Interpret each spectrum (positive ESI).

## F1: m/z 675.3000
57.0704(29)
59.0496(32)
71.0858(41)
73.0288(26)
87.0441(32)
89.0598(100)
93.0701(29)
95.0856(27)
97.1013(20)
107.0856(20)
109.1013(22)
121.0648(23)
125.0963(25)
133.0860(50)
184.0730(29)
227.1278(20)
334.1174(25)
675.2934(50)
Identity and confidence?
Small ions: 109.1013 C8H13+, 107.0856 C8H11+, 97.1013 C7H13+, 95.0856 C7H11+, 93.0701 C7H9+, 89.0598 C4H9O2+, 87.0441 C4H7O2+, 73.0288 C3H5O2+, 71.0858 C5H11+, 59.0496 C3H7O+, 57.0704 C4H9+. Often a marker: 89.0598 (polyethylene glycol unit); isomers are possible. Candidate ion formulas, none certain: C35H47O13+ (score 0.32, explains 95%). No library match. tR 4.1 min.

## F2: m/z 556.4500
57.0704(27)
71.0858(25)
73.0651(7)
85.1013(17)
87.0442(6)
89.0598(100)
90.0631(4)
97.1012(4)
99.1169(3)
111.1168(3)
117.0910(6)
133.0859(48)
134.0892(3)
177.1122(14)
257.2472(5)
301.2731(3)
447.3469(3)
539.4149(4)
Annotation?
Small ions: 89.0598 C4H9O2+, 87.0442 C4H7O2+, 85.1013 C6H13+, 71.0858 C5H11+, 57.0704 C4H9+. Often a marker: 89.0598 (polyethylene glycol unit); isomers are possible. Formula: undetermined. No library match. tR 4.6 min.

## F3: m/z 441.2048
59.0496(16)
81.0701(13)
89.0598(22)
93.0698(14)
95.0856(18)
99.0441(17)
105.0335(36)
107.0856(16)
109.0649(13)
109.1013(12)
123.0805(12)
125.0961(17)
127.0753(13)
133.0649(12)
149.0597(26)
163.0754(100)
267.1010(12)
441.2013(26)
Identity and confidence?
Small ions: 109.1013 C8H13+, 107.0856 C8H11+, 95.0856 C7H11+, 93.0698 C7H9+, 89.0598 C4H9O2+, 81.0701 C6H9+, 59.0496 C3H7O+. Often a marker: 89.0598 (polyethylene glycol unit); isomers are possible. Candidate ion formulas, none certain: C29H29O4+ (score 0.30, explains 100%). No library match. tR 3.5 min.

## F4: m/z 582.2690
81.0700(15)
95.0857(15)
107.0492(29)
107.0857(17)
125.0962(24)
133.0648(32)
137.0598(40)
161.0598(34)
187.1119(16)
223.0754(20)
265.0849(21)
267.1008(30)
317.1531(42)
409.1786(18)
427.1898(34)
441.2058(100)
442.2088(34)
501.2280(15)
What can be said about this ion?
Small ions: 107.0857 C8H11+, 95.0857 C7H11+, 81.0700 C6H9+. Formula: undetermined. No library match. tR 3.8 min.

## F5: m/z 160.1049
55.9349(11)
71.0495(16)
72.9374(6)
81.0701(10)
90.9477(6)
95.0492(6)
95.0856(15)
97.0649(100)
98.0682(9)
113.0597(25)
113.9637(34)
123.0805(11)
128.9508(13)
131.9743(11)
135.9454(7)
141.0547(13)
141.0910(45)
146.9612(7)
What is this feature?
Ion C8H15O3+, likely [M+H]+ of C8H14O3; structure open. The selected precursor is its M+1 isotope peak. Estimated probability 0.91. tR 0.8 min.

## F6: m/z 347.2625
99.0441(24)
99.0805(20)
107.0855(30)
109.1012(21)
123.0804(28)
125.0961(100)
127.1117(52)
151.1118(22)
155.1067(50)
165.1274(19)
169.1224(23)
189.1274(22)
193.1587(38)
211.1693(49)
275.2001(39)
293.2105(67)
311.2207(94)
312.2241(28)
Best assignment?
Small ions: 109.1012 C8H13+, 107.0855 C8H11+. Formula: undetermined. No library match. tR 2.8 min.

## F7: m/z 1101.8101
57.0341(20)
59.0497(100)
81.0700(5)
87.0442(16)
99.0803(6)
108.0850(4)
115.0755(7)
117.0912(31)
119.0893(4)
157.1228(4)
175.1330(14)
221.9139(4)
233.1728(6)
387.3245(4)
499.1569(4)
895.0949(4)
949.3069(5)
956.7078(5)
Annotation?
Small ions: 87.0442 C4H7O2+, 81.0700 C6H9+, 59.0497 C3H7O+, 57.0341 C3H5O+. Formula: undetermined. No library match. tR 7.5 min.

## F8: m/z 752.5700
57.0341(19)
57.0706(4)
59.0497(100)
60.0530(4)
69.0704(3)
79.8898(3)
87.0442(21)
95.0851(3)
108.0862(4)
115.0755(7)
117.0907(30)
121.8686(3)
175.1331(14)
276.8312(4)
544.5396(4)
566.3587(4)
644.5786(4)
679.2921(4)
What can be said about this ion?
Small ions: 87.0442 C4H7O2+, 59.0497 C3H7O+, 57.0341 C3H5O+. Candidate ion formulas, none certain: C43H78NO9+ (score 0.33, explains 71%). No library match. tR 6.3 min.

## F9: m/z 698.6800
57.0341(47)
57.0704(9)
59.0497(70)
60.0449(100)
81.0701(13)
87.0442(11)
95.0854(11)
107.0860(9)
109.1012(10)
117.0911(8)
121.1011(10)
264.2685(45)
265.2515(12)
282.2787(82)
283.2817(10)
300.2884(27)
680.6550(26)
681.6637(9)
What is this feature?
Candidate ion formulas, none certain: C47H88NO2+ (score 0.76, explains 88%). If C47H88NO2+: assigned ions: 300.2884 C18H38NO2+, 282.2787 C18H36NO+, 265.2515 C18H33O+, 264.2685 C18H34N+, 121.1011 C9H13+, 117.0911 C6H13O2+, 109.1012 C8H13+, 107.0860 C8H11+, 95.0854 C7H11+, 87.0442 C4H7O2+, 81.0701 C6H9+, 59.0497 C3H7O+, 57.0704 C4H9+, 57.0341 C3H5O+. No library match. tR 6.1 min.

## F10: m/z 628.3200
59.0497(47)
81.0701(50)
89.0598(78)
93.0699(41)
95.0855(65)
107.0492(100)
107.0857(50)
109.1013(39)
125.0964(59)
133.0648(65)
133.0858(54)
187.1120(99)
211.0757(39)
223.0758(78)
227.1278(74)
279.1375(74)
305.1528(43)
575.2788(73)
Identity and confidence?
Small ions: 109.1013 C8H13+, 107.0857 C8H11+, 95.0855 C7H11+, 93.0699 C7H9+, 89.0598 C4H9O2+, 81.0701 C6H9+, 59.0497 C3H7O+. Often a marker: 89.0598 (polyethylene glycol unit); isomers are possible. Formula: undetermined. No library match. tR 4.0 min.

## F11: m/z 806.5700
57.0705(3)
67.0546(4)
71.0860(4) <C5H11+>
83.0858(4) <C6H11+>
85.1011(3)
86.0966(62) <C5H12N+>
90.9768(9)
95.0855(9) <C7H11+>
109.1012(3)
121.1012(3)
146.9818(100) <C2H5NaO4P+>
184.0733(29)
313.2720(4)
402.3397(3)
580.1804(3)
623.4997(14)
624.5029(6)
747.4915(4)
Best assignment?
Ion C44H82NNaO8P+, likely [M+Na]+ of C44H82NO8P; structure open. Likely class: Glycerophospholipids. Estimated probability 0.80. tR 7.7 min.

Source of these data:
Source: Homo sapiens
Acquired on: Q Exactive
Material: oral cavity swab
Time: day 2
Extract: ethanol-water (9:1)
Method: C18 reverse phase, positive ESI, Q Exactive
